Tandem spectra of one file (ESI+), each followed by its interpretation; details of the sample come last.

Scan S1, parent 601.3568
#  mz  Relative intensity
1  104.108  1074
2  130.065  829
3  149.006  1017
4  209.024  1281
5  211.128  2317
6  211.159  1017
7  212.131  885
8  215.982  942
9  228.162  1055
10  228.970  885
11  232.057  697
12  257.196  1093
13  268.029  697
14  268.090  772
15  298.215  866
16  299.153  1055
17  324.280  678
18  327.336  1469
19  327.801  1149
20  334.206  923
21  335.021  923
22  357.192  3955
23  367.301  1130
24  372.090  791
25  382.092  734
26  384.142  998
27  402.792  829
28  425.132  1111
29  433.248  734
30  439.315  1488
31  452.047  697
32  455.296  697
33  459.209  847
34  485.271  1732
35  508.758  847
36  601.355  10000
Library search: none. No confident formula. Losses from the precursor: C6H10O4 to 455.296. Fragments with one fitting formula: 104.108 C5H14NO+. Possible markers: 104.108 (choline). RT 6.8 min.

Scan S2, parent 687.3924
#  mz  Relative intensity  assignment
1  134.106  985
2  149.125  1263
3  151.071  1221
4  169.048  985
5  170.992  1242
6  223.085  1135
7  244.863  1006
8  249.156  1199
9  271.080  1071
10  288.194  985
11  308.186  1071
12  315.104  2698
13  321.166  1328
14  333.109  1199
15  333.182  1306
16  337.207  1071
17  341.212  1071  C22H29O3+
18  371.197  1049
19  372.946  1028
20  387.254  1006  C22H36NaO4+
21  395.277  5908
22  402.277  1349
23  415.137  1049
24  421.230  2377
25  431.174  985  C16H31O13+
26  434.051  1135
27  483.177  1392
28  494.277  985
29  500.341  985
30  503.244  1564  C22H40NaO11+
31  503.276  1306
32  517.265  985
33  541.332  985  C27H50NaO9+
34  607.405  1135
35  652.034  1006
36  687.392  10000  C33H60NaO13+ precursor
Ion formula probably C33H60NaO13+. This scan alone may not settle the call. RT 7.2 min.

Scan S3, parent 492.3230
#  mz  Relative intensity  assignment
1  139.076  842  C8H11O2+
2  185.078  1331
3  185.141  1076
4  191.088  959
5  213.056  900  C13H9O3+
6  239.782  783
7  251.046  5400
8  252.052  1292
9  257.088  822
10  274.139  783
11  276.227  743  C13H30N3O3+
12  279.245  1057  C17H31N2O+
13  284.971  959
14  293.170  920
15  293.292  900
16  307.109  4404  C18H15N2O3+
17  308.012  783
18  308.108  1879
19  308.159  842
20  341.294  881  C23H37N2+
21  363.127  1017
22  363.172  10000  C22H23N2O3+
23  364.173  881
24  365.173  861
25  366.418  763
26  375.226  1252
27  381.176  959
28  385.172  783
29  399.273  881
30  419.231  1976  C26H31N2O3+ loss of C4H11N
31  420.230  1898  C25H30N3O3+ loss of C5H12
32  428.277  822
33  475.310  822
34  478.348  783
35  489.336  939
36  489.402  842
Ion formula probably C30H42N3O3+. RT 8.2 min.

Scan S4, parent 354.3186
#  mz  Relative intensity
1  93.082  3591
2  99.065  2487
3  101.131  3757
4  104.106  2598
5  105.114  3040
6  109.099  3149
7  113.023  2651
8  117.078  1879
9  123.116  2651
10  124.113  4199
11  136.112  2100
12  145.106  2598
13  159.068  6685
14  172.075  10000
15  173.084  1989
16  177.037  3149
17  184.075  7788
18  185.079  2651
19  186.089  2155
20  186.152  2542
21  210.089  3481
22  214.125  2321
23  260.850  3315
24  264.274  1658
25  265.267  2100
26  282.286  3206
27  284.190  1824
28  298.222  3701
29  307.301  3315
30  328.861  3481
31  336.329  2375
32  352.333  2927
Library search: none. No confident formula. Fragments with one fitting formula: 136.112 C9H14N+, 124.113 C8H14N+, 105.114 C3H13N4+, 101.131 C7H17+. RT 8.7 min.

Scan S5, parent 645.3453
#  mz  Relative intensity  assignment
1  85.026  676  C2H6NaO2+
2  111.043  471  C4H8NaO2+
3  129.101  444
4  169.043  524
5  193.104  435
6  211.128  1493
7  217.081  507
8  230.057  560
9  245.875  524
10  250.877  596
11  265.043  551
12  272.201  515
13  283.770  551
14  292.911  435
15  298.163  444
16  299.180  471  C23H23+
17  314.320  640
18  315.106  3430
19  316.141  453
20  321.694  489
21  333.132  542
22  342.941  498
23  345.286  435
24  353.228  5171
25  354.233  906
26  368.247  453
27  397.131  560  C13H26NaO12+
28  423.269  453  C22H40NaO6+
29  499.287  1752  C24H44NaO9+
30  500.292  720
31  503.178  746
32  503.249  1254
33  519.227  631
34  541.317  471
35  564.325  542
36  645.347  10000  C30H54NaO13+ precursor
Ion formula probably C30H54NaO13+. RT 6.2 min.

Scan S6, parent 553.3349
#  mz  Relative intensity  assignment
1  82.068  505
2  83.011  634  C2H4NaO2+
3  106.097  634
4  120.067  607
5  121.100  708
6  127.085  588
7  129.056  689  C6H9O3+
8  162.132  450
9  165.094  450
10  169.046  579  C6H10NaO4+
11  182.157  524
12  184.069  671
13  187.057  1149  C6H12NaO5+
14  205.114  561
15  211.131  5430  C10H20NaO3+
16  212.134  1508
17  227.954  542
18  231.174  579  C16H23O+
19  253.090  515  C9H17O8+
20  253.188  469
21  283.168  579
22  310.001  469
23  312.259  505
24  327.193  505
25  349.320  588
26  357.187  5415  C16H30NaO7+
27  358.191  827
28  360.344  478
29  365.182  533  C16H29O9+
30  371.190  689
31  407.276  4854  C22H40NaO5+
32  408.283  652
33  409.282  689
34  409.353  561
35  440.224  487
36  553.335  10000  C28H50NaO9+ precursor
C28H50NaO9+; most likely C28H50O9 as [M+Na]+. No structure assigned. Likely class: Fatty Acyls. This scan alone may not settle the call. RT 7.8 min.
Candidates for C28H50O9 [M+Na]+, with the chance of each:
  CCCCCCC=CCC(CC(=O)OC(CCCCCCC)CC(=O)O)OC1OC(C)C(O)C(O)C1O (11%)
  CCCCCCCC=CC(CC(=O)O)OC(=O)CC(CCCCCCC)OC1OC(C)C(O)C(O)C1O (in silico) (10%)
  something else (79%)

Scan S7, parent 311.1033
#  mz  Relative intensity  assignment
1  84.962  994
2  98.970  972
3  102.087  1479
4  111.084  952
5  118.941  1036
6  129.071  1163  C10H9+
7  131.974  1205
8  136.063  1121
9  137.050  994
10  142.073  1121
11  145.043  1332
12  160.065  1036
13  161.088  1311
14  167.020  1078
15  174.060  1353
16  180.067  1099  C9H10NO3+
17  184.074  1057  C12H10NO+
18  185.076  1015
19  202.107  1057
20  205.076  10000  C14H9N2+
21  205.943  1184
22  206.077  1268
23  207.106  1375
24  212.058  2135
25  214.060  1121
26  223.084  1818
27  231.014  1057
28  233.068  4756
29  234.076  1479  C12H12NO4+ loss of C5H3N
30  245.143  1375
31  251.079  1840
32  253.137  972
33  255.023  1248
34  265.098  994  C16H13N2O2+ loss of CH2O2
35  279.151  1036
36  311.105  994  C17H15N2O4+ precursor
Ion formula probably C17H15N2O4+. RT 5.2 min.

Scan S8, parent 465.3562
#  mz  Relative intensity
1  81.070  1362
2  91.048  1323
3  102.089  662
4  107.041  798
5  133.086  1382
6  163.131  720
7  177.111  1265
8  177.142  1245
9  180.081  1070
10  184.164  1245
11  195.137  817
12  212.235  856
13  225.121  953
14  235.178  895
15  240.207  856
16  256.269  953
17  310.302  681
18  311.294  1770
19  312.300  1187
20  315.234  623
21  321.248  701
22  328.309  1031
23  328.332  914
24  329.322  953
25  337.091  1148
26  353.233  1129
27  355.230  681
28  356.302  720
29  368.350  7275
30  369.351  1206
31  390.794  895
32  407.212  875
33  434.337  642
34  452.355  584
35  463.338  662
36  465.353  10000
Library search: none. No confident formula. Fragments with one fitting formula: 81.070 C6H9+. RT 8.5 min.

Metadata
Study organism: Homo sapiens
Instrument: maXis
Preparation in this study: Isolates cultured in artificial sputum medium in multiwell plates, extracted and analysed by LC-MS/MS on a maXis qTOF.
Medium: artificial sputum medium
Material: culture
Project: CF Strains ASM Media
Keywords: Cystic Fibrosis, isolates, pathogen
